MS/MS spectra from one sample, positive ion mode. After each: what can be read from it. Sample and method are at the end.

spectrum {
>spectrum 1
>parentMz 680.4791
(174.974; 6)
(245.112; 4)
(249.172; 3)
(383.143; 4)
(432.172; 3)
(439.212; 9)
(495.263; 95) C30H40O4P+ loss of C12H27N
(496.272; 22)
(497.280; 8) C30H42O4P+ loss of C12H25N
(551.329; 100) C34H48O4P+ loss of C8H19N
(552.335; 35)
(553.330; 6)
(607.391; 60) C38H56O4P+ loss of C4H11N
(608.391; 26) C37H55NO4P+ loss of C5H12
(663.458; 32) C42H64O4P+ loss of NH3
(664.459; 15)
(665.458; 8)
(677.412; 5)
}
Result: Best ion formula, uncertain: C42H67NO4P+. Class: Organic phosphoric acids and derivatives. It comes off at 763 s.

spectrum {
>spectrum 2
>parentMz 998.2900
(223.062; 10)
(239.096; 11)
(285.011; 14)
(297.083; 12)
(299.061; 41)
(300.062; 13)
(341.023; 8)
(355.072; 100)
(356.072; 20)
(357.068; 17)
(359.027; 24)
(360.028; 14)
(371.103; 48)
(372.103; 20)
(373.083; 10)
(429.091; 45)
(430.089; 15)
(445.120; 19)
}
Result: Likely siloxane background ion. It comes off at 807 s.

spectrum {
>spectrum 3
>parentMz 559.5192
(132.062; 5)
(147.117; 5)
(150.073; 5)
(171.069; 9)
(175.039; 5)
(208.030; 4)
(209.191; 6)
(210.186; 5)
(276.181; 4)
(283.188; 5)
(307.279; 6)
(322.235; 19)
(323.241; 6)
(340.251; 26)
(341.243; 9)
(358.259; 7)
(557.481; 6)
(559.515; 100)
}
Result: Ion formula C34H68N2NaO2+; adduct and structure open. Another ion of the same compound would help confirm this. It comes off at 812 s.

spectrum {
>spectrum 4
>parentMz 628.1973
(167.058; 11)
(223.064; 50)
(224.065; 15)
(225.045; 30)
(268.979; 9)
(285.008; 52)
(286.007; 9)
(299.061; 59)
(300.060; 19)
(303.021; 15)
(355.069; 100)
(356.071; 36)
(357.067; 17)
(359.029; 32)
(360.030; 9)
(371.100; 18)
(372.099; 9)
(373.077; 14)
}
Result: Likely siloxane background ion. It comes off at 743 s.

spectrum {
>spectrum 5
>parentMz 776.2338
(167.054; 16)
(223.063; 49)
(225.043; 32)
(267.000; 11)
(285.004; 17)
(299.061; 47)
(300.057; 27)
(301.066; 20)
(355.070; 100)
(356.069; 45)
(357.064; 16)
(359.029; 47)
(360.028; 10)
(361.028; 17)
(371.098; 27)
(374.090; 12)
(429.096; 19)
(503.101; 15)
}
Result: Likely siloxane background ion. It comes off at 790 s.

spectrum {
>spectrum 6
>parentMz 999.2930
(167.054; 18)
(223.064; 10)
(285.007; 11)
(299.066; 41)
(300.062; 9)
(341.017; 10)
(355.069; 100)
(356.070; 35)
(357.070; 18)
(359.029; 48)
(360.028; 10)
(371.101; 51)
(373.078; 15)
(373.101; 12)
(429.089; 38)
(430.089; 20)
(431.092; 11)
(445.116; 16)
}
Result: Likely siloxane background ion. It comes off at 812 s.

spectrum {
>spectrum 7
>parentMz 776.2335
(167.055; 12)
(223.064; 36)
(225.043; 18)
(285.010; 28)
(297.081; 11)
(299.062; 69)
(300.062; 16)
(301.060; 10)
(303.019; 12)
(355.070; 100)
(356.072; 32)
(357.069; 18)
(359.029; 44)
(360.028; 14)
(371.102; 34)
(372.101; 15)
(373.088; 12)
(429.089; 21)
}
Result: Likely siloxane background ion. It comes off at 803 s.

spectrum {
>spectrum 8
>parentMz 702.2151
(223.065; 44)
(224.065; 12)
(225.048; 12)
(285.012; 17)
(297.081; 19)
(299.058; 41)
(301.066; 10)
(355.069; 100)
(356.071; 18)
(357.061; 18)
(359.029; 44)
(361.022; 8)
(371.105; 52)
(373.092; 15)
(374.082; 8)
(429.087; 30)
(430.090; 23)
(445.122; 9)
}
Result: Likely siloxane background ion. It comes off at 714 s.

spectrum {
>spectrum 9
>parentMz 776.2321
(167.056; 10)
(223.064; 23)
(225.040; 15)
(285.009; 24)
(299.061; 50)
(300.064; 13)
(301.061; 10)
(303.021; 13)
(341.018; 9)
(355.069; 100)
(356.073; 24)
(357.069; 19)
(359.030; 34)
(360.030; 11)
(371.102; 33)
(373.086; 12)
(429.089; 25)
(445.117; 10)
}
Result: Likely siloxane background ion. It comes off at 802 s.

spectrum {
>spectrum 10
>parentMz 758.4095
(171.112; 4) C8H15N2O2+
(199.108; 8) C9H15N2O3+
(217.134; 20) C13H17N2O+
(227.104; 25)
(228.101; 4)
(229.119; 5)
(245.130; 12)
(247.130; 4)
(268.169; 9) C18H22NO+
(316.163; 5)
(326.170; 5)
(344.182; 100)
(345.183; 16)
(387.233; 5)
(471.228; 4)
(491.252; 10)
(588.302; 22)
(589.300; 8)
}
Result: C37H56N7O10+; most likely C37H55N7O10 as [M+H]+. No structure assigned. Class: Carboxylic acids and derivatives. It comes off at 528 s.
Ranked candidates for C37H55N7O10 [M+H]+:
  0.22 CC(NC(=O)C(N)C(C)C)C(=O)N1CCCC1C(=O)NC(Cc1ccccc1)C(=O)N1CCCC1C(=O)NC(CCC(=O)O)C(=O)NC(C(=O)O)C(C)C (in silico)
  0.78 something else

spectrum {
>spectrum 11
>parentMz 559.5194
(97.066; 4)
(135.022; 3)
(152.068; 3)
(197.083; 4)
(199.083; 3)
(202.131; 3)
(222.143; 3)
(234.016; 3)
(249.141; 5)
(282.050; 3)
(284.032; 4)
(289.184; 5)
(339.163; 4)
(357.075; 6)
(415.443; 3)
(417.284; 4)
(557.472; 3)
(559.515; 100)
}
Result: Ion formula C34H68N2NaO2+; adduct and structure open. Another ion of the same compound would help confirm this. It comes off at 759 s.

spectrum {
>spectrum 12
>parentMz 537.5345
(243.056; 3)
(281.294; 7) C18H37N2+
(282.280; 100) C18H36NO+
(283.280; 12)
(299.305; 19) C18H39N2O+
(300.301; 8)
(535.408; 4)
(537.542; 4)
}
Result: Tentatively N-[2-(hexadecanoylamino)ethyl]hexadecanamide, CCCCCCCCCCCCCCCC(=O)NCCNC(=O)CCCCCCCCCCCCCCC or a related isomer (C34H68N2O2, [M+H]+). Class: Fatty Acyls. It comes off at 817 s.
Ranked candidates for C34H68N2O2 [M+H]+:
  0.69 N-[2-(hexadecanoylamino)ethyl]hexadecanamide, CCCCCCCCCCCCCCCC(=O)NCCNC(=O)CCCCCCCCCCCCCCC
  0.31 something else

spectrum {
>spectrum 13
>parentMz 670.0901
(113.024; 6) C5H5O3+
(128.051; 8)
(152.057; 100)
(153.039; 11)
(176.997; 7)
(184.067; 7)
(213.021; 8)
(227.066; 6)
(385.036; 8)
(395.973; 6)
(421.074; 11)
(519.026; 6)
(539.598; 6)
(592.209; 6)
(613.244; 7)
(622.029; 52) C17H18N7O15P2+ loss of C2H8O
(623.031; 18)
(659.873; 6)
}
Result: Best ion formula, uncertain: C19H26N7O16P2+. It comes off at 499 s.
Ranked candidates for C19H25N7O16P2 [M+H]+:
  0.37 Nc1nc2c(ncn2C2OC(CO)C(OP(=O)(O)OCC3OC(n4ccc(=O)[nH]c4=O)C(O)C3OP(=O)(O)O)C2O)c(=O)[nH]1
  0.63 something else

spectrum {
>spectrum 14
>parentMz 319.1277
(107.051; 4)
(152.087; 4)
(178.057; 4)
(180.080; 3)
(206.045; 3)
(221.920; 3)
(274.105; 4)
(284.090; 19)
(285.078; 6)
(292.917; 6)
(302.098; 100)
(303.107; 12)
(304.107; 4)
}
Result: Precursor loses H2O + NH3 to 284.090. Tentative formulas, best first: C17H20FN2OS+ (73% of fragment height); C17H17F2N2O2+ (69% of fragment height). Top candidate: [M+H]+ of C17H19FN2OS. Assuming C17H20FN2OS+: fragments: 302.098 C17H17FNOS+, 284.090 C17H15FNS+, 152.087 C9H11FN+. It comes off at 63 s.

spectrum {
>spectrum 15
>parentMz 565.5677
(163.106; 4)
(173.089; 4)
(183.098; 5)
(200.121; 6)
(207.101; 5)
(249.249; 5)
(279.099; 4)
(281.293; 11) C18H37N2+
(282.279; 100) C18H36NO+
(283.280; 14)
(300.302; 6)
(309.324; 9) C20H41N2+
(310.310; 82) C20H40NO+
(311.317; 19)
(327.332; 14)
(333.253; 4)
(519.281; 6)
(563.388; 6)
}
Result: Tentatively N-[2-(hexadecanoylamino)ethyl]octadecanamide, CCCCCCCCCCCCCCCCCC(=O)NCCNC(=O)CCCCCCCCCCCCCCC or a related isomer (C36H72N2O2, [M+H]+). A better scan would help confirm this. It comes off at 690 s.
Ranked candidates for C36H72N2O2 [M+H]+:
  0.69 N-[2-(hexadecanoylamino)ethyl]octadecanamide, CCCCCCCCCCCCCCCCCC(=O)NCCNC(=O)CCCCCCCCCCCCCCC
  0.31 something else

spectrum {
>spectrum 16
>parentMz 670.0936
(97.029; 9) C5H5O2+
(112.053; 8)
(136.063; 13)
(152.056; 100)
(153.059; 7)
(191.044; 6)
(198.105; 6)
(227.068; 20)
(229.042; 6)
(286.064; 6)
(307.032; 7)
(346.058; 6)
(422.067; 8)
(501.018; 6)
(552.269; 8)
(622.027; 59) C17H18N7O15P2+ loss of C2H8O
(623.027; 16)
(624.025; 6)
}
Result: C19H26N7O16P2+; most likely C19H25N7O16P2 as [M+H]+. No structure assigned. It comes off at 532 s.
Ranked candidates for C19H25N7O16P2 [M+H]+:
  0.20 Nc1nc2c(ncn2C2OC(COP(=O)(O)O)C(O)C2OP(=O)(O)OCC2OC(n3ccc(=O)[nH]c3=O)C(O)C2O)c(=O)[nH]1
  0.15 Nc1nc2c(ncn2C2OC(CO)C(OP(=O)(O)OCC3OC(n4ccc(=O)[nH]c4=O)C(O)C3OP(=O)(O)O)C2O)c(=O)[nH]1
  0.08 Nc1nc2c(ncn2C2OC(COP(=O)(O)OP(=O)(O)OCC3OC(n4ccc(=O)[nH]c4=O)C(O)C3O)C(O)C2O)c(=O)[nH]1
  0.07 Nc1nc2c(ncn2C2OC(COP(=O)(O)O)C(OP(=O)(O)OCC3OC(n4ccc(=O)[nH]c4=O)C(O)C3O)C2O)c(=O)[nH]1
  0.05 Nc1nc2c(ncn2C2OC(COP(=O)(OCC3OC(n4ccc(=O)[nH]c4=O)C(O)C3O)OP(=O)(O)O)C(O)C2O)c(=O)[nH]1
  0.45 something else

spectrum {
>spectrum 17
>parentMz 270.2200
(98.065; 12)
(103.125; 7)
(124.113; 9) C8H14N+ loss of C6H14N2O2
(125.060; 7) C7H9O2+ loss of C7H19N3
(140.104; 36)
(145.078; 9)
(167.071; 7)
(167.115; 26)
(168.102; 39) C9H14NO2+ loss of C5H14N2
(169.086; 31)
(169.123; 8) C10H17O2+ loss of C4H11N3
(179.118; 18)
(187.082; 7)
(198.088; 7)
(207.150; 57) C12H19N2O+ loss of C2H9NO
(225.123; 9)
(225.161; 100) C12H21N2O2+ loss of C2H7N
(226.144; 33)
}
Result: Best ion formula, uncertain: C14H28N3O2+. It comes off at 816 s.

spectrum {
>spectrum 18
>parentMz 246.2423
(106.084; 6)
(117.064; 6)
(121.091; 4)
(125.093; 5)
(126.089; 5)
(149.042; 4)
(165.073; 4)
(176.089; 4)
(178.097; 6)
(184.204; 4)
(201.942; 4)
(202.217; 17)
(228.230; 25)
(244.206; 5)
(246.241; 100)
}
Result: C14H32NO2+; most likely C14H31NO2 as [M+H]+. No structure assigned. It comes off at 558 s.

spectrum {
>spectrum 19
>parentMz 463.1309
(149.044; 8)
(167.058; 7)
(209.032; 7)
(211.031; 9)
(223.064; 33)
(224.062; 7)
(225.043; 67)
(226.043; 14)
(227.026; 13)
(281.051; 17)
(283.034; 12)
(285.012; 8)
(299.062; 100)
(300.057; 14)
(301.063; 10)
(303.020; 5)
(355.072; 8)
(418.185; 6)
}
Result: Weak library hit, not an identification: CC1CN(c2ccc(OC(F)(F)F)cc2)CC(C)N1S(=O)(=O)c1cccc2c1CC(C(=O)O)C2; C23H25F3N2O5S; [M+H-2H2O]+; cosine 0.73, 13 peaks. It comes off at 697 s.

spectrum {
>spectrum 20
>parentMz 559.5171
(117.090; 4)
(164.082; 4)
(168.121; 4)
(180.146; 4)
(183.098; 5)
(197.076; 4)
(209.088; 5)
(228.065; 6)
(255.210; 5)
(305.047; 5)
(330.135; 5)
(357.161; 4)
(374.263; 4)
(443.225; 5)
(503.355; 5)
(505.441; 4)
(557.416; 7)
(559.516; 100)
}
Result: Ion formula C34H68N2NaO2+; adduct and structure open. Another ion of the same compound would help confirm this. It comes off at 798 s.

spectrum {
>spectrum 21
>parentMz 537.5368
(281.294; 12) C18H37N2+
(282.280; 100) C18H36NO+
(283.282; 23)
(285.047; 5)
(299.306; 16) C18H39N2O+
(300.311; 9)
(461.271; 4)
(485.312; 4)
}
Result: Tentatively N-[2-(hexadecanoylamino)ethyl]hexadecanamide, CCCCCCCCCCCCCCCC(=O)NCCNC(=O)CCCCCCCCCCCCCCC or a related isomer (C34H68N2O2, [M+H]+). It comes off at 754 s.
Ranked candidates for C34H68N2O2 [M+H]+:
  0.65 N-[2-(hexadecanoylamino)ethyl]hexadecanamide, CCCCCCCCCCCCCCCC(=O)NCCNC(=O)CCCCCCCCCCCCCCC
  0.35 something else

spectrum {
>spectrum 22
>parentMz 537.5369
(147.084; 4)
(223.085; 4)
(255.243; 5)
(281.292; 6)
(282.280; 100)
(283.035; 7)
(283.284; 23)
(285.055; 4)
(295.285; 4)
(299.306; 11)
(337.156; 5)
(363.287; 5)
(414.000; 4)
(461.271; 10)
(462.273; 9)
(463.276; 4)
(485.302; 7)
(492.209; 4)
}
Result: Tentative formulas, best first: C34H69N2O2+ (54% of fragment height). It comes off at 685 s.

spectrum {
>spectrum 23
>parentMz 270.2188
(140.111; 30)
(141.101; 9) C7H13N2O+ loss of C7H15NO
(154.084; 7)
(167.075; 7)
(167.116; 27)
(168.104; 33) C9H14NO2+ loss of C5H14N2
(169.091; 13)
(185.082; 7)
(197.177; 7)
(198.144; 9)
(207.151; 25) C12H19N2O+ loss of C2H9NO
(214.136; 8)
(224.126; 17)
(225.161; 100) C12H21N2O2+ loss of C2H7N
(226.156; 34) C11H20N3O2+ loss of C3H8
(227.100; 7)
(228.137; 16)
(254.250; 7)
}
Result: Best ion formula, uncertain: C14H28N3O2+. A better scan would help confirm this. It comes off at 753 s.

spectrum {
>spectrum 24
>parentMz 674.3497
(136.079; 5)
(147.076; 21) C5H11N2O3+
(152.054; 7) C4H10NO5+
(153.061; 5)
(227.104; 9)
(233.136; 17)
(244.130; 100)
(245.133; 17)
(261.122; 13)
(268.167; 5)
(351.004; 5)
(390.174; 6)
(407.196; 6)
(423.057; 5)
(492.736; 5)
(504.247; 20)
(505.253; 11)
(666.334; 5)
}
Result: Best ion formula, uncertain: C32H48N7O9+. It comes off at 504 s.
Ranked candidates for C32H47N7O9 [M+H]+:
  0.20 CC(N)C(=O)NC(C(=O)N1CCCC1C(=O)NC(Cc1ccc(O)cc1)C(=O)N1CCCC1C(=O)NC(CCC(N)=O)C(=O)O)C(C)C
  0.80 something else

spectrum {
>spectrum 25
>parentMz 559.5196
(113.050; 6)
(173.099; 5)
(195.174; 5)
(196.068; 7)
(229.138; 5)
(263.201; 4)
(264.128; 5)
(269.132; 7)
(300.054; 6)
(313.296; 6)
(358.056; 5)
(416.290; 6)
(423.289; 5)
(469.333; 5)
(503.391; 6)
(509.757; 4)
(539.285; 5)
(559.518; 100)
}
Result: Best ion formula, uncertain: C34H68N2NaO2+. Another ion of the same compound would help confirm this. It comes off at 766 s.

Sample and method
Instrument: maXis
Material: tetrodotoxin
Run type: standard
Dataset: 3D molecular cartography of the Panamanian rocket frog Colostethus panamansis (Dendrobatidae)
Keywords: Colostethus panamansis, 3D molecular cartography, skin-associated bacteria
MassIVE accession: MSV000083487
